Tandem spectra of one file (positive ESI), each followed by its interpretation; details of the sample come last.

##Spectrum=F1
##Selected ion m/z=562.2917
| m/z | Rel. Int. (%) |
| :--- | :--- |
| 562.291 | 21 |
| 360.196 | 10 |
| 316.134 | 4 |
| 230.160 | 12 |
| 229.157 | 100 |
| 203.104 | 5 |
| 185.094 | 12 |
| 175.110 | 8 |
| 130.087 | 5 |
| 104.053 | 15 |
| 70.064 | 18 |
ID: Ion C24H44N5O8S+, likely [M+H]+ of C24H43N5O8S; structure open. Retention 265 s.
Peaks: 70.064 C4H8N+ | 104.053 C4H10NS+ | 130.087 C6H12NO2+ | 175.110 C7H15N2O3+ | 185.094 C8H13N2O3+ | 203.104 C8H15N2O4+ | 316.134 C13H22N3O4S+ | 562.291 precursor

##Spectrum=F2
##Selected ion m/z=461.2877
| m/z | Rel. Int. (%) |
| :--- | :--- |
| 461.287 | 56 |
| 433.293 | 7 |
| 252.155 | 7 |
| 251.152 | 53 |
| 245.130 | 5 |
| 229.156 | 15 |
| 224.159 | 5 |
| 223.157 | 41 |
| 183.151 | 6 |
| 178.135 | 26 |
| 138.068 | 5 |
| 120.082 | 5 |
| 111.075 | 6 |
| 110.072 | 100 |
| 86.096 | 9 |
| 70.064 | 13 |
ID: Low-mass fragments fit 86.096 C5H12N+, 70.064 C4H8N+. Retention 265 s.

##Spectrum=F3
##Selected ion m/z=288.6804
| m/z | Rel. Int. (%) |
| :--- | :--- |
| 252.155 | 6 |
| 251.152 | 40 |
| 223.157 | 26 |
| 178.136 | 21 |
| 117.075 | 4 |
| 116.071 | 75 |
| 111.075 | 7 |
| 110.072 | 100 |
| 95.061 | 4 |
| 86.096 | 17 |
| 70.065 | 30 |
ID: Low-mass fragments fit 86.096 C5H12N+, 70.065 C4H8N+. Retention 266 s.

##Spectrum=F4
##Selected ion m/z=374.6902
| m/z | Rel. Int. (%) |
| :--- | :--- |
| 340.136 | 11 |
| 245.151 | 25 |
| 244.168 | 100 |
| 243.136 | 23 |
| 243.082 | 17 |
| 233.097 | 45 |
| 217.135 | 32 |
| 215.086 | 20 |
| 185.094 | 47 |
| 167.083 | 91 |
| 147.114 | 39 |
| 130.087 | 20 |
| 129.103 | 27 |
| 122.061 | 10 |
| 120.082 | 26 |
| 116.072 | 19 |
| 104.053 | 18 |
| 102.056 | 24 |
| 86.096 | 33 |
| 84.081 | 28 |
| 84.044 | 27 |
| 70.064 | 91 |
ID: Low-mass fragments fit 120.082 C8H10N+, 116.072 C5H10NO2+, 102.056 C4H8NO2+, 86.096 C5H12N+, 84.081 C5H10N+, 70.064 C4H8N+. Retention 267 s.

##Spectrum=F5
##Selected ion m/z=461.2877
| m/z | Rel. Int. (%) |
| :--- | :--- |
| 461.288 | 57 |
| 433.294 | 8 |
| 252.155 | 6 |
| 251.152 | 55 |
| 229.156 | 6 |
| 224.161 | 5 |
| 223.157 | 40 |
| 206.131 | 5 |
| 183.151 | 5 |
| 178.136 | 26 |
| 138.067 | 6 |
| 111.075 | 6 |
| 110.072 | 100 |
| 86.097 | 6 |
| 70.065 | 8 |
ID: Low-mass fragments fit 86.097 C5H12N+, 70.065 C4H8N+. Retention 268 s.

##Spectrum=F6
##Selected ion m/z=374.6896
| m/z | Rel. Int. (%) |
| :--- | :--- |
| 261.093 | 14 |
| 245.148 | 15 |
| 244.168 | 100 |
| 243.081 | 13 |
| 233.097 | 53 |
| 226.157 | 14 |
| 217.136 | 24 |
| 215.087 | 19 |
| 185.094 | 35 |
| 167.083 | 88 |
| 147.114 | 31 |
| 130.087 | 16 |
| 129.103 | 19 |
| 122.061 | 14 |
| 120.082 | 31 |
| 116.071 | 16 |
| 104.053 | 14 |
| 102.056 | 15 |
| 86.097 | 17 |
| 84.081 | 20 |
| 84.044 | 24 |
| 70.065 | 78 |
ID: Low-mass fragments fit 120.082 C8H10N+, 116.071 C5H10NO2+, 102.056 C4H8NO2+, 86.097 C5H12N+, 84.081 C5H10N+, 70.065 C4H8N+. Retention 269 s.

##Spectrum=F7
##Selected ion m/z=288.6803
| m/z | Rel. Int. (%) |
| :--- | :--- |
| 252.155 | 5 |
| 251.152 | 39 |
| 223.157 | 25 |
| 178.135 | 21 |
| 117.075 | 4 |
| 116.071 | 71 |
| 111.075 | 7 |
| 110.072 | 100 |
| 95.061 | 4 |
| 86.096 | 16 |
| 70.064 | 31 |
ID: Low-mass fragments fit 86.096 C5H12N+, 70.064 C4H8N+. Retention 269 s.

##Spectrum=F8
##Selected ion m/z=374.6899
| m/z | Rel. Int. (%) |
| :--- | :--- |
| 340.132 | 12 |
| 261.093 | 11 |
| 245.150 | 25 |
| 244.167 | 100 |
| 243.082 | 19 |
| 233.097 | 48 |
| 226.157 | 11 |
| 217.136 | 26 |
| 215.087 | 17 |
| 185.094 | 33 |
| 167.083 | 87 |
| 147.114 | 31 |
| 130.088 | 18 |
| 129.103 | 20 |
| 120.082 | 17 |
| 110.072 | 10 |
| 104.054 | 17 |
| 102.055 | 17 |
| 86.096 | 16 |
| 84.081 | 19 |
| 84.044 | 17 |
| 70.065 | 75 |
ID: Low-mass fragments fit 120.082 C8H10N+, 102.055 C4H8NO2+, 86.096 C5H12N+, 84.081 C5H10N+, 70.065 C4H8N+. Retention 270 s.

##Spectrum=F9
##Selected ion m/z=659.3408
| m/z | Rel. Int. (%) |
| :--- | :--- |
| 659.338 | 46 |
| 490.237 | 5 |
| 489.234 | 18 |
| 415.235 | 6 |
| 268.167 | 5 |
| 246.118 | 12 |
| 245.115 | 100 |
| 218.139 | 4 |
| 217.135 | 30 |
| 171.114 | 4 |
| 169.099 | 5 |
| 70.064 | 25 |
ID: Likely CC(NC(=O)C(N)C(C)C)C(=O)N1CCCC1C(=O)NC(Cc1ccccc1)C(=O)N1CCCC1C(=O)NC(CCC(=O)O)C(=O)O or a close isomer (C32H46N6O9, [M+H]+). Likely class: Carboxylic acids and derivatives. Retention 276 s.
Possible structures for C32H46N6O9 [M+H]+ (probability): 79% CC(NC(=O)C(N)C(C)C)C(=O)N1CCCC1C(=O)NC(Cc1ccccc1)C(=O)N1CCCC1C(=O)NC(CCC(=O)O)C(=O)O | 21% something else
Peaks: 70.064 C4H8N+ | 169.099 C8H13N2O2+ | 171.114 C8H15N2O2+ | 217.135 C13H17N2O+ | 268.167 C13H22N3O3+ | 659.338 precursor

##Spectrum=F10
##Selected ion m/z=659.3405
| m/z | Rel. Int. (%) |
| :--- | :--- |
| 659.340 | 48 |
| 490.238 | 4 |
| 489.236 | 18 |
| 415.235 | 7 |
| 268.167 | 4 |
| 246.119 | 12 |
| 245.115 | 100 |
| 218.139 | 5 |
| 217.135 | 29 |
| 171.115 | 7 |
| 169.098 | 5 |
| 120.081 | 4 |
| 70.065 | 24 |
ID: Likely CC(NC(=O)C(N)C(C)C)C(=O)N1CCCC1C(=O)NC(Cc1ccccc1)C(=O)N1CCCC1C(=O)NC(CCC(=O)O)C(=O)O or a close isomer (C32H46N6O9, [M+H]+). Likely class: Carboxylic acids and derivatives. Retention 276 s.
Possible structures for C32H46N6O9 [M+H]+ (probability): 78% CC(NC(=O)C(N)C(C)C)C(=O)N1CCCC1C(=O)NC(Cc1ccccc1)C(=O)N1CCCC1C(=O)NC(CCC(=O)O)C(=O)O | 22% something else
Peaks: 70.065 C4H8N+ | 120.081 C8H10N+ | 169.098 C8H13N2O2+ | 171.115 C8H15N2O2+ | 217.135 C13H17N2O+ | 268.167 C13H22N3O3+ | 659.340 precursor

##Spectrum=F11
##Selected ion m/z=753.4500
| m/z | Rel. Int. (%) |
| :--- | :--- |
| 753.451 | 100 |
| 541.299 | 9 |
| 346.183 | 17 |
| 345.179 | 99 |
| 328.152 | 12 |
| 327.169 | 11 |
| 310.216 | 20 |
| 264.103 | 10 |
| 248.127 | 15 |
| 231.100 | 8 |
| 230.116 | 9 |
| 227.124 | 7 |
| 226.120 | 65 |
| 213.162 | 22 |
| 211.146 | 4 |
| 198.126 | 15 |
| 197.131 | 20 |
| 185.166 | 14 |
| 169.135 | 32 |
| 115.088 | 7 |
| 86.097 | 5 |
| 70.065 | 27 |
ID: Low-mass fragments fit 115.088 C5H11N2O+, 86.097 C5H12N+, 70.065 C4H8N+. Retention 277 s.

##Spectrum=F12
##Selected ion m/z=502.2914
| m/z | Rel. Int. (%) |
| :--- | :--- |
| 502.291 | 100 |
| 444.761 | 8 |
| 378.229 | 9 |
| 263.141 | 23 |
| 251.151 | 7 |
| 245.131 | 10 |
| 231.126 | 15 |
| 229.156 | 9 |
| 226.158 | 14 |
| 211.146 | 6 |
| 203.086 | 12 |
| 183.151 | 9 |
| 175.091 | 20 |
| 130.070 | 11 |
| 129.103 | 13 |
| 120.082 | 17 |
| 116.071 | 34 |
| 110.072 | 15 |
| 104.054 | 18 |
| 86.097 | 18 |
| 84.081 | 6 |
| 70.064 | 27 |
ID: Tentative composition C22H40N5O8+. The call may need more than this one scan. Retention 277 s.
Peaks: 70.064 C4H8N+ | 84.081 C5H10N+ | 86.097 C5H12N+ | 110.072 C5H8N3+ | 116.071 C5H10NO2+ | 120.082 C8H10N+ | 129.103 C6H13N2O+ | 203.086 C16H11+ | 211.146 C11H19N2O2+ | 231.126 C12H15N4O+ | 245.131 C14H17N2O2+ | 263.141 C14H19N2O3+ | 502.291 precursor

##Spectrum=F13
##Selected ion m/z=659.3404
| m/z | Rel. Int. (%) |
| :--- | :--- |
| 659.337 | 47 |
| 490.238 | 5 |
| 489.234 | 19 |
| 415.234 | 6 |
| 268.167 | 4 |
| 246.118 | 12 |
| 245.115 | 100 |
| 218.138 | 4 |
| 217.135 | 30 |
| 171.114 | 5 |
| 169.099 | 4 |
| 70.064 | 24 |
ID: Likely CC(NC(=O)C(N)C(C)C)C(=O)N1CCCC1C(=O)NC(Cc1ccccc1)C(=O)N1CCCC1C(=O)NC(CCC(=O)O)C(=O)O or a close isomer (C32H46N6O9, [M+H]+). Likely class: Carboxylic acids and derivatives. Retention 278 s.
Possible structures for C32H46N6O9 [M+H]+ (probability): 79% CC(NC(=O)C(N)C(C)C)C(=O)N1CCCC1C(=O)NC(Cc1ccccc1)C(=O)N1CCCC1C(=O)NC(CCC(=O)O)C(=O)O | 21% something else
Peaks: 70.064 C4H8N+ | 169.099 C8H13N2O2+ | 171.114 C8H15N2O2+ | 217.135 C13H17N2O+ | 268.167 C13H22N3O3+ | 659.337 precursor

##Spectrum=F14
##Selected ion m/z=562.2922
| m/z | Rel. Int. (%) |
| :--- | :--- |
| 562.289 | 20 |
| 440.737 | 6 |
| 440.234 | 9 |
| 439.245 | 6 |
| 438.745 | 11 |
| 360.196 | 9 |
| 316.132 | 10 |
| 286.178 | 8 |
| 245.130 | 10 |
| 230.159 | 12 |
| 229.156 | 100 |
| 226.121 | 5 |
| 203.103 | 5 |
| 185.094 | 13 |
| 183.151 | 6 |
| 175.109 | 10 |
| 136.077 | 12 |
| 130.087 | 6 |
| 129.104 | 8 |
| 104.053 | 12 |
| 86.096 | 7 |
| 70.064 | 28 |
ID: Ion C24H44N5O8S+, likely [M+H]+ of C24H43N5O8S; structure open. Retention 278 s.
Peaks: 70.064 C4H8N+ | 86.096 C5H12N+ | 104.053 C4H10NS+ | 129.104 C6H13N2O+ | 130.087 C6H12NO2+ | 136.077 C8H10NO+ | 175.109 C7H15N2O3+ | 185.094 C8H13N2O3+ | 203.103 C8H15N2O4+ | 226.121 C10H16N3O3+ | 245.130 C14H17N2O2+ | 286.178 C13H24N3O4+ | 439.245 C22H35N2O7+ | 562.289 precursor

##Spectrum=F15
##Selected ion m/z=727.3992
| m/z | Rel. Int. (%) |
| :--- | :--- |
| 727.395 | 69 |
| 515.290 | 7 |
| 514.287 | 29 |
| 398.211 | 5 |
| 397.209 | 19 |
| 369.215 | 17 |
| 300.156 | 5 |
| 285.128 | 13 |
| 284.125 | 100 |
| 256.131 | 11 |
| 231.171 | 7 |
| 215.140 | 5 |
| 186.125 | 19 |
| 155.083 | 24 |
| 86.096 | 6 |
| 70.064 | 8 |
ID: Tentative composition C32H55N8O11+. Retention 280 s.
Peaks: 70.064 C4H8N+ | 86.096 C5H12N+ | 155.083 C7H11N2O2+ | 186.125 C8H16N3O2+ | 215.140 C10H19N2O3+ | 231.171 C11H23N2O3+ | 727.395 precursor

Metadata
Organism or sample type: Burkholderia
Instrument: impact
Extract: solid-phase extraction
Medium: LB
Time: 24 h
Strain: Burkholderia cenocepacia J2315
Data set: Burkholderia trimethoprim LB
Accession: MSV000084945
